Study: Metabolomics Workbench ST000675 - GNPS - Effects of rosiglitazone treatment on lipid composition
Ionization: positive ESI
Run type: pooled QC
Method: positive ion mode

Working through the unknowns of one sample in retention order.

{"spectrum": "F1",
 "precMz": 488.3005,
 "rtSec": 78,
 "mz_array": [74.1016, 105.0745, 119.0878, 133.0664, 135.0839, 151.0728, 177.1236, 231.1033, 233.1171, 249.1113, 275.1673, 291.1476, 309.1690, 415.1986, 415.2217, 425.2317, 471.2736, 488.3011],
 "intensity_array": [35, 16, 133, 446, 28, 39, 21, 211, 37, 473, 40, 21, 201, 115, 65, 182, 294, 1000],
 "ion": ["", "", "", "", "", "", "", "C14H15O3+", "C14H17O3+", "C14H17O4+", "", "", "C17H25O5+ (C11H17NO lost)", "", "", "C26H33O5+ (C2H9NO lost)", "C28H39O6+ (NH3 lost)", "C28H42NO6+ (precursor)"]}
Tentative composition C28H42NO6+.

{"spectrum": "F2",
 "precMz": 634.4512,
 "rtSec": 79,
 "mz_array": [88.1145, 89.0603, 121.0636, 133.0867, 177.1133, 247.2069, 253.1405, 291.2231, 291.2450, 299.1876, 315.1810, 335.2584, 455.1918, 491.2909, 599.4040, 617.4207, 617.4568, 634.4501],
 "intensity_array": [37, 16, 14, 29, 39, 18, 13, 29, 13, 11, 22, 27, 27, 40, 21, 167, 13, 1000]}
The ion is C33H64NO10+. This scan alone may not settle the call.

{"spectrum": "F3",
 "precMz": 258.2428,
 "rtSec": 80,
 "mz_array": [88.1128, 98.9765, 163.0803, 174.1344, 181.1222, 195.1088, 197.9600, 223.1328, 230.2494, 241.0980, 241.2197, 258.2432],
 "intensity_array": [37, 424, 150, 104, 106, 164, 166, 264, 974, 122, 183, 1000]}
The ion is C15H32NO2+.

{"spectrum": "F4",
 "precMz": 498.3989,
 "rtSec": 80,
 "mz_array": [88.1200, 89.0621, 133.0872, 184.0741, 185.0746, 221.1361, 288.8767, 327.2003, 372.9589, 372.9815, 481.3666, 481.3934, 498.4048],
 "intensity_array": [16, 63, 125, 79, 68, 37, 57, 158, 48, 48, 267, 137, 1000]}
The ion is C25H56NO8+. This scan alone may not settle the call.

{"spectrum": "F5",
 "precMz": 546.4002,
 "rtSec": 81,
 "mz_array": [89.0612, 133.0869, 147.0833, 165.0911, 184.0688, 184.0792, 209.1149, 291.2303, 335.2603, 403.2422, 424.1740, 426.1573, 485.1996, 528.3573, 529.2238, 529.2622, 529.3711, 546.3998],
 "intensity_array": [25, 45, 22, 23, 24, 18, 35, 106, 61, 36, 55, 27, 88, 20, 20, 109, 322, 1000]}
The ion is C29H56NO8+. This scan alone may not settle the call.

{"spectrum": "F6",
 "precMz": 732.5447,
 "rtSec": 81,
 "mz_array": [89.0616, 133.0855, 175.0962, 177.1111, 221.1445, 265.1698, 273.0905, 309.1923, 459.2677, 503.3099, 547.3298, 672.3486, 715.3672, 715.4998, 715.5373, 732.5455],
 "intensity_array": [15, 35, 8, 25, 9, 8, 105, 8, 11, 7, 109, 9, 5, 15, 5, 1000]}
Tentative composition C36H78NO13+. The call may need more than this one scan.

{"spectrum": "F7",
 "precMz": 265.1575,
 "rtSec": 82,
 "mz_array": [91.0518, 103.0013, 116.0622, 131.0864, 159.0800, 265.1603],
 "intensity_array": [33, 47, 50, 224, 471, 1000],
 "ion": ["", "", "C9H8+•", "C10H11+ (C9H10O lost)", "C11H11O+ (C8H10 lost)", "C19H21O+ (precursor)"]}
Tentative composition C19H21O+.

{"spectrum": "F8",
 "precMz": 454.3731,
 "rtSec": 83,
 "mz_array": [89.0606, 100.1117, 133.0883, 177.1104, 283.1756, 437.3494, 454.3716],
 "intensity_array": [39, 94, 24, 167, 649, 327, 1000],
 "ion": ["C4H9O2+", "", "", "", "C12H27O7+ (C11H25N lost)", "C23H49O7+ (NH3 lost)", "C23H52NO7+ (precursor)"]}
Tentatively CCCCCCCCCCCOCCOCCOCCOCCOCCOCCO or a related isomer (C23H48O7, [M+NH4]+).
Ranked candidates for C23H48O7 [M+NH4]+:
  0.39 CCCCCCCCCCCOCCOCCOCCOCCOCCOCCO
  0.03 CCCCCCCCCC(C)OCCOCCOCCOCCOCCOCCO (in silico)
  0.58 none of these

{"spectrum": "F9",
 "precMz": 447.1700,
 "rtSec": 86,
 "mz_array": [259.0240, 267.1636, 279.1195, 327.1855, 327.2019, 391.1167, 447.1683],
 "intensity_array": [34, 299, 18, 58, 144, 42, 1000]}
Formula candidates: C21H27N4O5S+ 0.11.

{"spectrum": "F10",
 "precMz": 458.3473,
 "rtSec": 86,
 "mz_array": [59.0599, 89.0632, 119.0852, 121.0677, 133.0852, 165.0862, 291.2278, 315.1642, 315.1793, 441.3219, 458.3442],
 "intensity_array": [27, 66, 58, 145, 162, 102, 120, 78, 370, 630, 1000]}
Losses from the precursor: NH3 to 441.3219. Formula candidates: C25H48NO6+ 0.78. The first would be C25H44O6 as [M+NH4]+. Assuming C25H48NO6+: fragments: 441.3219 C25H45O6+, 315.1793 C16H27O6+, 119.0852 C9H11+.

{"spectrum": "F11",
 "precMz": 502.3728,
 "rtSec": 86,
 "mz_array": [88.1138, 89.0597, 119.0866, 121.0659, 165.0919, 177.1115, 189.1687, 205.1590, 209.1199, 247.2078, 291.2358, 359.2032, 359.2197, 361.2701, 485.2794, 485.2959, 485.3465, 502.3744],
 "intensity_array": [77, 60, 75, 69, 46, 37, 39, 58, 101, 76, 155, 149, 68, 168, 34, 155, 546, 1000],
 "ion": ["", "", "C9H11+", "C8H9O+", "C10H13O2+", "", "", "C14H21O+", "C15H15N+•", "C17H27O+", "", "", "", "", "", "", "C27H49O7+ (NH3 lost)", "C27H52NO7+ (precursor)"]}
Tentatively CCCCCCCCCc1ccc(OCCOCCOCCOCCOCCOCCO)cc1 or a related isomer (C27H48O7, [M+NH4]+).
Ranked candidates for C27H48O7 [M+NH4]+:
  0.37 CCCCCCCCCc1ccc(OCCOCCOCCOCCOCCOCCO)cc1
  0.05 CCCCCCC(C)(C)c1ccc(OCCOCCOCCOCCOCCOCCO)cc1
  0.04 CCC(C)CCC(CC)c1ccc(OCCOCCOCCOCCOCCOCCO)cc1
  0.03 CCCCCC(C)(CC)c1ccc(OCCOCCOCCOCCOCCOCCO)cc1
  0.51 none of these

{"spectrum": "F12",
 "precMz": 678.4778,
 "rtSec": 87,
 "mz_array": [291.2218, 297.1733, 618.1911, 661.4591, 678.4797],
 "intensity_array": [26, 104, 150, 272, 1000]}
The ion is C35H68NO11+. This scan alone may not settle the call.

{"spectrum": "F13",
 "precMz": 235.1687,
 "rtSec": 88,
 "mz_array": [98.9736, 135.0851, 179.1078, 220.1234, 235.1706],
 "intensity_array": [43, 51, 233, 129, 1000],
 "ion": ["", "", "C11H15O2+ (C4H8 lost)", "", "C15H23O2+ (precursor)"]}
C15H23O2+; most likely C15H22O2 as [M+H]+. No structure assigned.

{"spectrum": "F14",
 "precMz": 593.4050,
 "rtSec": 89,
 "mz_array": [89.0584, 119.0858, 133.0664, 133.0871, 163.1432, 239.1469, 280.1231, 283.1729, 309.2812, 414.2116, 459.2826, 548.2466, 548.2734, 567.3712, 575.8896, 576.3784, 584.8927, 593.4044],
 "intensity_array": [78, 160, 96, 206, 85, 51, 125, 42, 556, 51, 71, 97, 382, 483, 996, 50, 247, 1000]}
Fragments with one fitting formula: 133.0871 C6H13O3+, 119.0858 C9H11+.

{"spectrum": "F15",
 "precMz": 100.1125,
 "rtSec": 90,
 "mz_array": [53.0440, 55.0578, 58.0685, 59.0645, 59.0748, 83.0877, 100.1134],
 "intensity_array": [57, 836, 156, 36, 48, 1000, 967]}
The ion is C6H14N+.
